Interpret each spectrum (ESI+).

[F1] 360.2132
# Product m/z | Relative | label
84.0446 | 0.032 | 
86.0965 | 0.899 | C5H12N+
102.0548 | 0.028 | 
130.0499 | 0.050 | C5H8NO3+
148.0605 | 0.232 | C5H10NO4+
154.0862 | 0.034 | 
172.0969 | 0.061 | C8H14NO3+ (C8H16N2O3 lost)
185.1649 | 1.000 | C10H21N2O+ (C6H9NO5 lost)
213.1597 | 0.380 | C11H21N2O2+ (C5H9NO4 lost)
247.1288 | 0.096 | C10H19N2O5+ (C6H11NO lost)
261.1445 | 0.062 | C11H21N2O5+ (C5H9NO lost)
279.0861 | 0.026 | 
297.0970 | 0.021 | 
307.0814 | 0.024 | 
325.0915 | 0.040 | 
[M+H]+ of C16H29N3O6; a weak lead is Ile-Val-Glu, CCC(C)C(N)C(=O)NC(C(=O)NC(CCC(=O)O)C(=O)O)C(C)C or something close to it. Confidence 0.52. Elutes at 143 s.
Possible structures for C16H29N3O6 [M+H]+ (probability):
  Leu-Val-Glu, CC(C)CC(N)C(=O)NC(C(=O)NC(CCC(=O)O)C(=O)O)C(C)C (0.18)
  Ile-Val-Glu, CCC(C)C(N)C(=O)NC(C(=O)NC(CCC(=O)O)C(=O)O)C(C)C (0.09)
  Val-Leu-Glu, CC(C)CC(NC(=O)C(N)C(C)C)C(=O)NC(CCC(=O)O)C(=O)O (0.04)
  none of these (0.69)

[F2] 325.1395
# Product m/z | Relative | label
85.0285 | 0.025 | C4H5O2+
86.0966 | 0.030 | C5H12N+
98.0601 | 0.024 | C5H8NO+
110.0601 | 0.031 | C6H8NO+
120.0808 | 0.026 | C8H10N+
124.0760 | 0.039 | C7H10NO+
145.1012 | 0.025 | C11H13+ (C4H8N2O6 lost)
147.0803 | 0.027 | C10H11O+ (C5H10N2O5 lost)
152.0707 | 0.031 | C8H10NO2+ (C7H11NO4 lost)
159.0805 | 0.026 | C11H11O+ (C4H10N2O5 lost)
173.0957 | 0.030 | C12H13O+ (C3H8N2O5 lost)
175.0751 | 0.024 | C11H11O2+ (C4H10N2O4 lost)
189.0911 | 0.029 | C12H13O2+ (C3H8N2O4 lost)
218.1172 | 0.036 | C13H16NO2+ (C2H5NO4 lost)
220.0974 | 0.027 | C12H14NO3+ (C3H7NO3 lost)
231.1132 | 0.027 | C13H15N2O2+ (C2H6O4 lost)
243.1042 | 0.024 | 
246.1126 | 0.036 | C14H16NO3+ (CH5NO3 lost)
247.1094 | 0.043 | 
261.0780 | 0.027 | 
261.1252 | 0.081 | 
262.1075 | 0.059 | C14H16NO4+ (CH5NO2 lost)
263.1400 | 0.032 | C14H19N2O3+ (CH2O3 lost)
265.1186 | 0.040 | C13H17N2O4+ (C2H4O2 lost)
275.1027 | 0.060 | C14H15N2O4+ (CH6O2 lost)
279.0938 | 0.034 | 
279.1338 | 0.090 | C14H19N2O4+ (CH2O2 lost)
280.1151 | 0.038 | 
289.1169 | 0.111 | 
290.1028 | 0.061 | C15H16NO5+ (H2O + NH3 lost)
293.1119 | 0.045 | 
307.0910 | 0.104 | 
307.1288 | 0.439 | C15H19N2O5+ (H2O lost)
307.1668 | 0.026 | 
308.1112 | 0.091 | 
325.1397 | 1.000 | C15H21N2O6+ (precursor)
Likely formula C15H20N2O6 ([M+H]+, ion C15H21N2O6+). Confidence 0.74. Elutes at 141 s.

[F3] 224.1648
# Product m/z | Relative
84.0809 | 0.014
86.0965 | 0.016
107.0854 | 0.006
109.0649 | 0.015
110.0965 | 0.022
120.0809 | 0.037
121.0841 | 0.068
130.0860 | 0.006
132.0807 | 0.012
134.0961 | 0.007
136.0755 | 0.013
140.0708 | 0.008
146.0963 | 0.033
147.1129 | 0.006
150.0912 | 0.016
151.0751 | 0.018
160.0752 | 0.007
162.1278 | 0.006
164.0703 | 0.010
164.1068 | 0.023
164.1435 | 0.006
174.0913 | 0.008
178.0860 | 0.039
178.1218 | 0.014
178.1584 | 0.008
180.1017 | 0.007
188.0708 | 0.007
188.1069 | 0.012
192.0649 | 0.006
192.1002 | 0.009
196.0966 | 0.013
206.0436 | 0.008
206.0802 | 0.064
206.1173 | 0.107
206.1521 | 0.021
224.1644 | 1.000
Best ion formula, uncertain: C13H22NO2+. Elutes at 128 s.

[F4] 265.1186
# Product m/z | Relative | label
84.0809 | 0.027 | C5H10N+ (C8H7NO4 lost)
86.0965 | 0.161 | C5H12N+ (C8H5NO4 lost)
91.0544 | 0.017 | C7H7+ (C6H10N2O4 lost)
95.0493 | 0.016 | C6H7O+ (C7H10N2O3 lost)
99.0440 | 0.019 | C5H7O2+ (C8H10N2O2 lost)
101.0597 | 0.017 | C5H9O2+ (C8H8N2O2 lost)
105.0700 | 0.025 | C8H9+ (C5H8N2O4 lost)
109.0648 | 0.016 | C7H9O+ (C6H8N2O3 lost)
119.0856 | 0.024 | C9H11+ (C4H6N2O4 lost)
123.0804 | 0.018 | 
133.0759 | 0.036 | C8H9N2+ (C5H8O4 lost)
135.0805 | 0.020 | C9H11O+ (C4H6N2O3 lost)
145.1013 | 0.020 | C11H13+ (C2H4N2O4 lost)
175.1209 | 0.036 | 
177.0899 | 0.023 | 
187.1118 | 0.018 | 
192.0893 | 0.015 | 
201.1037 | 0.032 | 
202.0855 | 0.027 | C12H12NO2+ (CH5NO2 lost)
202.1231 | 0.018 | 
203.1180 | 0.052 | C12H15N2O+ (CH2O3 lost)
205.0978 | 0.018 | C11H13N2O2+ (C2H4O2 lost)
205.1208 | 0.024 | 
219.1142 | 0.080 | 
219.1496 | 0.021 | 
220.0965 | 0.023 | C12H14NO3+ (CH3NO lost)
221.1282 | 0.049 | C12H17N2O2+ (CO2 lost)
229.0982 | 0.062 | C13H13N2O2+ (2 H2O lost)
230.0814 | 0.017 | C13H12NO3+ (H2O + NH3 lost)
233.0926 | 0.017 | C12H13N2O3+ (CH4O lost)
247.0708 | 0.021 | 
247.1080 | 0.394 | C13H15N2O3+ (H2O lost)
247.1445 | 0.101 | 
248.0908 | 0.031 | C13H14NO4+ (NH3 lost)
248.1288 | 0.019 | 
265.1189 | 1.000 | C13H17N2O4+ (precursor)
Likely formula C13H16N2O4 ([M+H]+, ion C13H17N2O4+). Confidence 0.82. Elutes at 140 s.

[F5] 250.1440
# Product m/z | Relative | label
86.0964 | 0.009 | C5H12N+ (C9H8O3 lost)
95.0490 | 0.012 | C6H7O+ (C8H13NO2 lost)
101.0597 | 0.013 | C5H9O2+ (C9H11NO lost)
109.0647 | 0.017 | C7H9O+ (C7H11NO2 lost)
113.0596 | 0.011 | C6H9O2+ (C8H11NO lost)
120.0806 | 0.011 | C8H10N+ (C6H10O3 lost)
133.0496 | 0.011 | 
137.0595 | 0.009 | C8H9O2+ (C6H11NO lost)
141.0546 | 0.008 | C7H9O3+ (C7H11N lost)
146.0961 | 0.010 | C10H12N+ (C4H8O3 lost)
151.0751 | 0.010 | C9H11O2+ (C5H9NO lost)
155.0702 | 0.017 | C8H11O3+ (C6H9N lost)
162.0912 | 0.011 | C10H12NO+ (C4H8O2 lost)
165.0550 | 0.008 | C9H9O3+ (C5H11N lost)
169.0860 | 0.038 | C9H13O3+ (C5H7N lost)
176.1068 | 0.019 | C11H14NO+ (C3H6O2 lost)
186.0916 | 0.008 | C12H12NO+ (C2H8O2 lost)
186.1281 | 0.008 | C13H16N+ (CH2O2 + H2O lost)
187.0967 | 0.012 | 
190.0858 | 0.009 | C11H12NO2+ (C3H8O lost)
190.1228 | 0.029 | C12H16NO+ (C2H4O2 lost)
197.0810 | 0.032 | 
204.1024 | 0.026 | C12H14NO2+ (C2H6O lost)
204.1379 | 0.022 | C13H18NO+ (CH2O2 lost)
205.0611 | 0.023 | 
205.0970 | 0.021 | 
206.1173 | 0.018 | C12H16NO2+ (C2H4O lost)
214.0862 | 0.008 | 
214.1224 | 0.017 | C14H16NO+ (2 H2O lost)
215.0913 | 0.024 | 
222.1129 | 0.009 | C12H16NO3+ (C2H4 lost)
232.0609 | 0.008 | 
232.0962 | 0.074 | 
232.1327 | 0.070 | C14H18NO2+ (H2O lost)
233.0997 | 0.009 | 
250.1441 | 1.000 | C14H20NO3+ (precursor)
Ion formula C14H20NO3+; adduct and structure open. Confidence 0.99. Elutes at 133 s.

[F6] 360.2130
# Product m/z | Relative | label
84.0446 | 0.024 | 
86.0966 | 1.000 | C5H12N+
130.0499 | 0.041 | C5H8NO3+
140.0708 | 0.021 | 
148.0606 | 0.167 | C5H10NO4+
158.0814 | 0.036 | 
172.0968 | 0.034 | 
185.1649 | 0.853 | C10H21N2O+ (C6H9NO5 lost)
213.1598 | 0.301 | C11H21N2O2+ (C5H9NO4 lost)
233.0803 | 0.033 | 
247.1289 | 0.109 | C10H19N2O5+ (C6H11NO lost)
251.0911 | 0.027 | 
261.0760 | 0.037 | 
261.1127 | 0.029 | 
261.1449 | 0.052 | C11H21N2O5+ (C5H9NO lost)
279.0869 | 0.069 | 
289.1069 | 0.021 | 
297.0959 | 0.035 | 
307.0810 | 0.048 | 
307.1167 | 0.029 | 
325.0920 | 0.099 | 
325.1284 | 0.029 | 
342.1107 | 0.035 | 
342.1486 | 0.021 | 
343.0993 | 0.049 | 
360.2166 | 0.053 | C16H30N3O6+ (precursor)
[M+H]+ of C16H29N3O6; a weak lead is Ile-Val-Glu, CCC(C)C(N)C(=O)NC(C(=O)NC(CCC(=O)O)C(=O)O)C(C)C or something close to it. Likely class: Polypeptides. Confidence 0.51. Elutes at 124 s.
Possible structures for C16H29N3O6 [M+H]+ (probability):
  Leu-Val-Glu, CC(C)CC(N)C(=O)NC(C(=O)NC(CCC(=O)O)C(=O)O)C(C)C (0.18)
  Ile-Val-Glu, CCC(C)C(N)C(=O)NC(C(=O)NC(CCC(=O)O)C(=O)O)C(C)C (0.09)
  Val-Leu-Glu, CC(C)CC(NC(=O)C(N)C(C)C)C(=O)NC(CCC(=O)O)C(=O)O (0.04)
  none of these (0.69)

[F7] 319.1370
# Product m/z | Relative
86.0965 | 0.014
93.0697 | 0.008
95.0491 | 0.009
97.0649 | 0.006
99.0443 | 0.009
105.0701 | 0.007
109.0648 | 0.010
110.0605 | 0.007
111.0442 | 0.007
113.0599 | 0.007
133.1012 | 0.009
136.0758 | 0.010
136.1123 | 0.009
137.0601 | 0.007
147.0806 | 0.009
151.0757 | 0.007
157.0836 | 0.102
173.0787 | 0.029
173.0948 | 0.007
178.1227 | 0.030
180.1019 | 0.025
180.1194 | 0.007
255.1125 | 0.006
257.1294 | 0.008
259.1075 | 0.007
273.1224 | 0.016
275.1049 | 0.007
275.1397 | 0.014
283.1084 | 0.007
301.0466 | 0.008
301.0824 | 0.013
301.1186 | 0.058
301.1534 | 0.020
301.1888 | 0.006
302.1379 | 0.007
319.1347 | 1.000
Mass differences fit C6H10O4 to 173.0787, C6H10O5 to 157.0836. By mass alone: 151.0757 C9H11O2+, 137.0601 C8H9O2+, 136.1123 C9H14N+, 136.0758 C8H10NO+, 113.0599 C6H9O2+, 111.0442 C6H7O2+, 110.0605 C6H8NO+, 109.0648 C7H9O+, 105.0701 C8H9+, 99.0443 C5H7O2+, 97.0649 C6H9O+, 95.0491 C6H7O+, 93.0697 C7H9+, 86.0965 C5H12N+. Elutes at 123 s.

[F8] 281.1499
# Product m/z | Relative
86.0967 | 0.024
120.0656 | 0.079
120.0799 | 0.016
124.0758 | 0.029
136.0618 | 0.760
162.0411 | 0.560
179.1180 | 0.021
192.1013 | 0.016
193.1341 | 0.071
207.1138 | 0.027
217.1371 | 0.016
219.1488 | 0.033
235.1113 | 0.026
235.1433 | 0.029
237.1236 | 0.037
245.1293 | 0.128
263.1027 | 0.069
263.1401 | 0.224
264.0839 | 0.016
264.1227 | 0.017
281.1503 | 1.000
Best ion formula, uncertain: C14H21N2O4+. Elutes at 149 s.

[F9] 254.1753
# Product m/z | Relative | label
84.0810 | 0.009 | C5H10N+ (C9H14O3 lost)
86.0965 | 0.017 | C5H12N+ (C9H12O3 lost)
87.0442 | 0.015 | C4H7O2+ (C10H17NO lost)
88.0394 | 0.043 | C3H6NO2+ (C11H18O lost)
99.0441 | 0.009 | C5H7O2+ (C9H17NO lost)
110.0599 | 0.008 | C6H8NO+ (C8H16O2 lost)
120.0810 | 0.013 | C8H10N+ (C6H14O3 lost)
136.0757 | 0.008 | C8H10NO+ (C6H14O2 lost)
136.1121 | 0.007 | C9H14N+ (C5H10O3 lost)
150.1278 | 0.009 | C10H16N+ (C4H8O3 lost)
152.0704 | 0.006 | C8H10NO2+ (C6H14O lost)
162.0917 | 0.008 | 
166.0863 | 0.007 | C9H12NO2+ (C5H12O lost)
168.1383 | 0.080 | C10H18NO+ (C4H6O2 lost)
180.1019 | 0.007 | C10H14NO2+ (C4H10O lost)
180.1381 | 0.008 | C11H18NO+ (C3H6O2 lost)
190.0849 | 0.017 | 
190.1228 | 0.008 | C12H16NO+ (C2H8O2 lost)
192.1022 | 0.009 | C11H14NO2+ (C3H10O lost)
194.0818 | 0.007 | 
194.1172 | 0.015 | C11H16NO2+ (C3H8O lost)
194.1541 | 0.010 | C12H20NO+ (C2H4O2 lost)
196.1331 | 0.010 | C11H18NO2+ (C3H6O lost)
208.0606 | 0.007 | 
208.0952 | 0.015 | 
208.1322 | 0.018 | 
209.1283 | 0.007 | 
210.1490 | 0.010 | C12H20NO2+ (C2H4O lost)
218.0799 | 0.011 | 
218.1177 | 0.007 | 
236.0559 | 0.014 | 
236.0910 | 0.059 | 
236.1271 | 0.026 | 
236.1645 | 0.057 | C14H22NO2+ (H2O lost)
237.1230 | 0.010 | 
254.1751 | 1.000 | C14H24NO3+ (precursor)
Best ion formula, uncertain: C14H24NO3+. Confidence 0.89. Elutes at 127 s.

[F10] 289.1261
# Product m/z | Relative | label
84.0807 | 0.006 | 
86.0967 | 0.007 | 
93.0698 | 0.006 | 
95.0491 | 0.006 | 
99.0440 | 0.007 | 
109.0650 | 0.009 | C7H9O+ (C4H13NaO6 lost)
123.0801 | 0.005 | 
128.0818 | 0.007 | 
135.0804 | 0.006 | 
143.1180 | 0.008 | 
144.1218 | 0.008 | 
151.0756 | 0.007 | 
157.0836 | 0.200 | C6H14NaO3+ (C5H8O4 lost)
227.0824 | 0.008 | 
245.1320 | 0.006 | 
245.1649 | 0.007 | 
271.0721 | 0.040 | 
271.1075 | 0.013 | 
271.1416 | 0.007 | 
272.0591 | 0.005 | 
289.1255 | 1.000 | C11H22NaO7+ (precursor)
Likely formula C11H22O7 ([M+Na]+, ion C11H22NaO7+). This ion alone may not settle the call. Confidence 0.89. Elutes at 150 s.

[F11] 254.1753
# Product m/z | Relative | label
84.0809 | 0.009 | C5H10N+ (C9H14O3 lost)
86.0966 | 0.029 | C5H12N+ (C9H12O3 lost)
87.0441 | 0.011 | C4H7O2+ (C10H17NO lost)
99.0441 | 0.007 | C5H7O2+ (C9H17NO lost)
111.0441 | 0.007 | C6H7O2+ (C8H17NO lost)
112.0757 | 0.007 | C6H10NO+ (C8H14O2 lost)
112.0869 | 0.019 | 
120.0810 | 0.012 | C8H10N+ (C6H14O3 lost)
123.0804 | 0.007 | 
124.0759 | 0.007 | C7H10NO+ (C7H14O2 lost)
136.0757 | 0.006 | C8H10NO+ (C6H14O2 lost)
136.1123 | 0.010 | C9H14N+ (C5H10O3 lost)
150.1280 | 0.012 | C10H16N+ (C4H8O3 lost)
154.1227 | 0.040 | C9H16NO+ (C5H8O2 lost)
162.0917 | 0.007 | 
168.1383 | 0.139 | C10H18NO+ (C4H6O2 lost)
176.0710 | 0.008 | 
180.1009 | 0.009 | 
190.0861 | 0.010 | 
190.1229 | 0.006 | C12H16NO+ (C2H8O2 lost)
192.1021 | 0.010 | C11H14NO2+ (C3H10O lost)
194.0802 | 0.011 | 
194.1166 | 0.018 | 
194.1545 | 0.008 | C12H20NO+ (C2H4O2 lost)
208.0958 | 0.014 | 
208.1321 | 0.021 | 
209.1292 | 0.007 | 
218.0803 | 0.012 | 
218.1178 | 0.008 | 
222.0758 | 0.007 | 
236.0554 | 0.007 | 
236.0904 | 0.038 | 
236.1278 | 0.023 | 
236.1647 | 0.099 | C14H22NO2+ (H2O lost)
237.1243 | 0.011 | 
254.1755 | 1.000 | C14H24NO3+ (precursor)
Best ion formula, uncertain: C14H24NO3+. Confidence 0.89. Elutes at 143 s.

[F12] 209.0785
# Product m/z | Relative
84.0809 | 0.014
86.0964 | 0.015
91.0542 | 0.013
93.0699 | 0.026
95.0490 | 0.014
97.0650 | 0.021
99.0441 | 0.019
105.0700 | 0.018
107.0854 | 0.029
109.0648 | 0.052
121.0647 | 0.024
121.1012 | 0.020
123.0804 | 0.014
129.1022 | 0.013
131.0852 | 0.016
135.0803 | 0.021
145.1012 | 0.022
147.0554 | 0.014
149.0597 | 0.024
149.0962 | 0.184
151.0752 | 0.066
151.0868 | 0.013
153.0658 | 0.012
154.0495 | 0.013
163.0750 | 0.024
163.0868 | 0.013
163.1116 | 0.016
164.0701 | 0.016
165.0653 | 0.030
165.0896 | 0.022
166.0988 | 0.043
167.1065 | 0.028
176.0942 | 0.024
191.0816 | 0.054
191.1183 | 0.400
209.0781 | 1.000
Best ion formula, uncertain: C9H14NaO4+. Elutes at 142 s.

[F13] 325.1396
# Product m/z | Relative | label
86.0966 | 0.022 | C5H12N+
110.0600 | 0.024 | C6H8NO+
119.0855 | 0.024 | C9H11+
124.0758 | 0.032 | C7H10NO+
138.0553 | 0.028 | C7H8NO2+ (C8H13NO4 lost)
138.0914 | 0.023 | C8H12NO+ (C7H9NO5 lost)
140.1071 | 0.031 | C8H14NO+ (C7H7NO5 lost)
145.1010 | 0.024 | C11H13+ (C4H8N2O6 lost)
164.0710 | 0.028 | C9H10NO2+ (C6H11NO4 lost)
190.0858 | 0.031 | C11H12NO2+ (C4H9NO4 lost)
217.0868 | 0.022 | C13H13O3+ (C2H8N2O3 lost)
218.0822 | 0.024 | C12H12NO3+ (C3H9NO3 lost)
218.1178 | 0.026 | C13H16NO2+ (C2H5NO4 lost)
220.0971 | 0.023 | C12H14NO3+ (C3H7NO3 lost)
234.1127 | 0.024 | C13H16NO3+ (C2H5NO3 lost)
246.1110 | 0.029 | 
247.1080 | 0.023 | C13H15N2O3+ (C2H6O3 lost)
261.0839 | 0.025 | 
261.1229 | 0.068 | C14H17N2O3+ (CH2O2 + H2O lost)
262.1071 | 0.049 | C14H16NO4+ (CH5NO2 lost)
263.1069 | 0.028 | 
263.1382 | 0.038 | C14H19N2O3+ (CH2O3 lost)
265.1187 | 0.030 | C13H17N2O4+ (C2H4O2 lost)
279.0962 | 0.045 | 
279.1338 | 0.092 | C14H19N2O4+ (CH2O2 lost)
280.1187 | 0.024 | C14H18NO5+ (CH3NO lost)
281.1502 | 0.022 | C14H21N2O4+ (CO2 lost)
289.0792 | 0.025 | 
289.1175 | 0.076 | C15H17N2O4+ (2 H2O lost)
290.1030 | 0.046 | C15H16NO5+ (H2O + NH3 lost)
293.1137 | 0.033 | C14H17N2O5+ (CH4O lost)
307.0907 | 0.110 | 
307.1291 | 0.329 | C15H19N2O5+ (H2O lost)
307.1674 | 0.038 | 
308.1109 | 0.083 | 
325.1398 | 1.000 | C15H21N2O6+ (precursor)
Likely formula C15H20N2O6 ([M+H]+, ion C15H21N2O6+). Confidence 0.73. Elutes at 134 s.

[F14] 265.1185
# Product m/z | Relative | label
86.0965 | 0.078 | C5H12N+ (C8H5NO4 lost)
133.0760 | 1.000 | C8H9N2+ (C5H8O4 lost)
175.1229 | 0.022 | 
201.1026 | 0.028 | 
203.1184 | 0.056 | C12H15N2O+ (CH2O3 lost)
204.1032 | 0.029 | 
205.0993 | 0.023 | 
219.1136 | 0.066 | C12H15N2O2+ (CH2O2 lost)
220.0968 | 0.022 | 
221.0933 | 0.020 | 
221.1284 | 0.056 | C12H17N2O2+ (CO2 lost)
229.0986 | 0.044 | 
247.1081 | 0.294 | C13H15N2O3+ (H2O lost)
247.1455 | 0.078 | 
248.0914 | 0.036 | 
265.1190 | 0.760 | C13H17N2O4+ (precursor)
Likely formula C13H16N2O4 ([M+H]+, ion C13H17N2O4+). This scan alone may not settle the call. Confidence 0.76. Elutes at 149 s.

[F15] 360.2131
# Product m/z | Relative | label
84.0445 | 0.030 | 
86.0966 | 0.959 | C5H12N+
102.0550 | 0.034 | 
130.0499 | 0.043 | C5H8NO3+
148.0604 | 0.223 | C5H10NO4+
154.0858 | 0.023 | 
172.0972 | 0.041 | C8H14NO3+ (C8H16N2O3 lost)
185.1649 | 1.000 | C10H21N2O+ (C6H9NO5 lost)
213.1598 | 0.363 | C11H21N2O2+ (C5H9NO4 lost)
247.1292 | 0.104 | C10H19N2O5+ (C6H11NO lost)
261.0756 | 0.020 | 
261.1443 | 0.055 | C11H21N2O5+ (C5H9NO lost)
279.0866 | 0.030 | 
297.0968 | 0.025 | 
307.0814 | 0.037 | 
325.0922 | 0.044 | 
343.0988 | 0.025 | 
[M+H]+ of C16H29N3O6; a weak lead is Ile-Val-Glu, CCC(C)C(N)C(=O)NC(C(=O)NC(CCC(=O)O)C(=O)O)C(C)C or something close to it. Likely class: Polypeptides. Confidence 0.52. Elutes at 137 s.
Possible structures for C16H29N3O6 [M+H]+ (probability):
  Leu-Val-Glu, CC(C)CC(N)C(=O)NC(C(=O)NC(CCC(=O)O)C(=O)O)C(C)C (0.18)
  Ile-Val-Glu, CCC(C)C(N)C(=O)NC(C(=O)NC(CCC(=O)O)C(=O)O)C(C)C (0.09)
  Val-Leu-Glu, CC(C)CC(NC(=O)C(N)C(C)C)C(=O)NC(CCC(=O)O)C(=O)O (0.04)
  none of these (0.69)

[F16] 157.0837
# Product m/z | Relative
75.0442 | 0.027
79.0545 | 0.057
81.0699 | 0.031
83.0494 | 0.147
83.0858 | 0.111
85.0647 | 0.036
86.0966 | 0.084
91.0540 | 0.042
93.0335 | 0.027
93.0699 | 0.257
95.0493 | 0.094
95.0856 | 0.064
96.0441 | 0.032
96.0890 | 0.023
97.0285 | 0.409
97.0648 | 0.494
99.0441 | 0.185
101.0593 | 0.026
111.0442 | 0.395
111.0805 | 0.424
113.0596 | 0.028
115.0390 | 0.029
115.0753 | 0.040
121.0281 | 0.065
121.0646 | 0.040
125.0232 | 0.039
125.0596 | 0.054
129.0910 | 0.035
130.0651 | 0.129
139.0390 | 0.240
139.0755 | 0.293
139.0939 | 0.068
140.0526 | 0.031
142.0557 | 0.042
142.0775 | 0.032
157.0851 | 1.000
By mass alone: 115.0753 C6H11O2+, 113.0596 C6H9O2+, 111.0442 C6H7O2+, 101.0593 C5H9O2+, 99.0441 C5H7O2+, 97.0285 C5H5O2+, 96.0441 C5H6NO+, 85.0647 C5H9O+, 83.0494 C5H7O+, 75.0442 C3H7O2+. Elutes at 127 s.

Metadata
Source given for the study: environmental samples
Instrument: Q Exactive
Preparation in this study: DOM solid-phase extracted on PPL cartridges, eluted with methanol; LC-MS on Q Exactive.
Sample metadata: material: seawater dissolved organic matter (PPL extract); setting: water depth 2 m; extract: PPL solid-phase extraction, methanol
Dataset: DOM - Patagonia Fjord
Accession: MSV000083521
